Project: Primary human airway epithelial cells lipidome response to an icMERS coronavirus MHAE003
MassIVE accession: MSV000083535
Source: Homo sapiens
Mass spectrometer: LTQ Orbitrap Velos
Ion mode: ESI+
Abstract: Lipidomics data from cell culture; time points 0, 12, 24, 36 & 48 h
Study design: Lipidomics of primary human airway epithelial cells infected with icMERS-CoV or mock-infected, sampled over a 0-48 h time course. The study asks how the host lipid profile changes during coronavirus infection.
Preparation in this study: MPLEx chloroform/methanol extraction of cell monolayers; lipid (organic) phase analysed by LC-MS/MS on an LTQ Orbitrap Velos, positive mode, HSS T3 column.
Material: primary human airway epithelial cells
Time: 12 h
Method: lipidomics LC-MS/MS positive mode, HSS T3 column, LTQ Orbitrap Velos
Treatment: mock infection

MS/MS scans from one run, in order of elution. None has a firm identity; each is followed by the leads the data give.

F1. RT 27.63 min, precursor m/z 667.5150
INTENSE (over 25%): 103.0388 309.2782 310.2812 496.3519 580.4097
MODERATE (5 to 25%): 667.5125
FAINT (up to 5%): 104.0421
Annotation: Likely inorganic or metal-containing ion. This scan alone may not settle the call. (p = 0.76)

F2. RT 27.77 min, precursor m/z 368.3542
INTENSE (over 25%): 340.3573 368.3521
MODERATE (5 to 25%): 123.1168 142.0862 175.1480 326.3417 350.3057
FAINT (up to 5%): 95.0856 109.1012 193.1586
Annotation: Best ion formula, uncertain: C23H46NO2+. (p = 0.81).
Peak formulas, by exact mass: 95.0856 = C7H11+ | 109.1012 = C8H13+ | 123.1168 = C9H15+ | 142.0862 = C7H12NO2+ | 175.1480 = C13H19+ | 193.1586 = C13H21O+ | 326.3417 = C21H44NO+ loss of C2H2O | 340.3573 = C22H46NO+ loss of CO | 368.3521 = C23H46NO2+ (precursor)

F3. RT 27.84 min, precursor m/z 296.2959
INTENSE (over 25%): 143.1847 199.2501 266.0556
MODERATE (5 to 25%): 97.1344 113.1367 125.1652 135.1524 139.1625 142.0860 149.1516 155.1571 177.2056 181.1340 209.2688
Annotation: Best ion formula, uncertain: C19H38NO+. This scan alone may not settle the call. Some main peaks are unassigned, so the spectrum may be mixed.

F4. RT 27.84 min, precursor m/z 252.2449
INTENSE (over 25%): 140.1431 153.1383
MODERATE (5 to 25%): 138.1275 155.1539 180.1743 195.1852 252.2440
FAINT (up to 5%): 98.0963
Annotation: By mass alone: 155.1539 C9H19N2+, 153.1383 C9H17N2+, 140.1431 C9H18N+, 138.1275 C9H16N+.

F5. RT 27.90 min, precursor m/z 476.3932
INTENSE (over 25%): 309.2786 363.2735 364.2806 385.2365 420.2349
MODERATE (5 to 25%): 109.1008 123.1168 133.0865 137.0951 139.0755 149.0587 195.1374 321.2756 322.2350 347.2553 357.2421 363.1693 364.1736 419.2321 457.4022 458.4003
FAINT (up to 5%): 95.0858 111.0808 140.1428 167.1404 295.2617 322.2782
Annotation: Best ion formula, uncertain: C26H54NO6+. This scan alone may not settle the call.

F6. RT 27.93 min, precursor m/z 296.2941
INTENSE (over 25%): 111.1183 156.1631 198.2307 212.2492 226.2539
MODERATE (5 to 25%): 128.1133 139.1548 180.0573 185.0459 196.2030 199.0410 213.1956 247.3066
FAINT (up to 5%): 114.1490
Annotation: The ion is C19H38NO+. This scan alone may not settle the call.

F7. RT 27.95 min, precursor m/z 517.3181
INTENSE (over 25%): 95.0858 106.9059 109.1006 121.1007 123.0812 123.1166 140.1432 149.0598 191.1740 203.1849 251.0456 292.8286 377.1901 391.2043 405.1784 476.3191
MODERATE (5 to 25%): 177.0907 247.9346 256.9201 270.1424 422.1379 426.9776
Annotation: By mass alone: 140.1432 C9H18N+, 123.1166 C9H15+, 121.1007 C9H13+, 109.1006 C8H13+, 95.0858 C7H11+.

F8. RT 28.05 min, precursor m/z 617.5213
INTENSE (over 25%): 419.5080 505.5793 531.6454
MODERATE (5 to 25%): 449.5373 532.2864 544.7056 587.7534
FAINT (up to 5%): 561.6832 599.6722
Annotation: Likely inorganic or metal-containing ion. (p = 0.65)

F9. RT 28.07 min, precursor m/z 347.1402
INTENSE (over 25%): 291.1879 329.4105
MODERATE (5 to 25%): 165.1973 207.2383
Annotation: Best ion formula, uncertain: C19H24O4P+. Possibly formed in the source. Some main peaks are unassigned, so the spectrum may be mixed.

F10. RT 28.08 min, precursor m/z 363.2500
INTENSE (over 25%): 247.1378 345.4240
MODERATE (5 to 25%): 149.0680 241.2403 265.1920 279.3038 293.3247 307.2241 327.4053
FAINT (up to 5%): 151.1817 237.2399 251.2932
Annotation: The ion is C22H35O4+. This scan alone may not settle the call. Some main peaks are unassigned, so the spectrum may be mixed.

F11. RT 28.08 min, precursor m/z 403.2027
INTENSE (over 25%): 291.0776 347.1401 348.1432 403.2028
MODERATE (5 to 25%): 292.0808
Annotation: Likely formula C23H31O4P ([M+H]+, ion C23H32O4P+). (p = 0.77).
Peak formulas, by exact mass: 291.0776 = C15H16O4P+ | 347.1401 = C19H24O4P+ loss of C4H8 | 403.2028 = C23H32O4P+ (precursor)
Candidates for C23H31O4P [M+H]+, with the chance of each: 0.21 Cc1cc2c(c(C(C)(C)C)c1)OP(=O)(O)Oc1c(cc(C)cc1C(C)(C)C)C2 | 0.79 something else

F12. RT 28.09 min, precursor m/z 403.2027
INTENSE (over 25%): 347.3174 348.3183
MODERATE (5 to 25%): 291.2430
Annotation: Best ion formula, uncertain: C23H32O4P+. This scan alone may not settle the call. Some main peaks are unassigned, so the spectrum may be mixed.

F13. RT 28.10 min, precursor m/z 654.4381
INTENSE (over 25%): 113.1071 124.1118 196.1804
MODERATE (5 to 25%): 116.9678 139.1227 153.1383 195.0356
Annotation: By mass alone: 153.1383 C9H17N2+, 139.1227 C8H15N2+, 124.1118 C8H14N+, 113.1071 C6H13N2+.

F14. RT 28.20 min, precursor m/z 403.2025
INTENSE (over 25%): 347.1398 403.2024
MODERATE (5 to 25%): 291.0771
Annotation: Best ion formula, uncertain: C23H32O4P+. (p = 0.67).
Peak formulas, by exact mass: 291.0771 = C15H16O4P+ | 347.1398 = C19H24O4P+ loss of C4H8 | 403.2024 = C23H32O4P+ (precursor)
Candidates for C23H31O4P [M+H]+, with the chance of each: 0.46 Cc1cc2c(c(C(C)(C)C)c1)OP(=O)(O)Oc1c(cc(C)cc1C(C)(C)C)C2 | 0.54 something else

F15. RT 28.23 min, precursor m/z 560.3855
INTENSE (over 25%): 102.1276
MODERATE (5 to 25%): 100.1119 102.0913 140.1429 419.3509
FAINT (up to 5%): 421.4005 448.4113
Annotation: By mass alone: 140.1429 C9H18N+, 102.1276 C6H16N+, 100.1119 C6H14N+. Candidate ion formulas, none certain: C33H55NO4P+ (score 0.12, explains 96%).
